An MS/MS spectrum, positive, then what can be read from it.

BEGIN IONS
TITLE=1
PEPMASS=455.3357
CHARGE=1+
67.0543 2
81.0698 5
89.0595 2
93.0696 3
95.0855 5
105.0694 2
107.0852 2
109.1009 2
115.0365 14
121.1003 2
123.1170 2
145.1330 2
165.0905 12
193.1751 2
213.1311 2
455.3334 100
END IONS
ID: Tentative composition C24H48NaO6+. A better scan would help confirm this. Confidence 0.63. Retention time: 8.5 min.
Fragment ions: 455.3334 precursor | 165.0905 C10H13O2+ | 123.1170 C9H15+ | 115.0365 C3H8NaO3+ | 109.1009 C8H13+ | 107.0852 C8H11+ | 105.0694 C8H9+ | 95.0855 C7H11+ | 93.0696 C7H9+ | 81.0698 C6H9+ | 67.0543 C5H7+

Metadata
Organism or sample type: Mus musculus
Mass spectrometer: Q Exactive
Extract: 70% methanol
Genotype: wild type
Material: feces
Dataset: BAAT knockout mouse metabolome
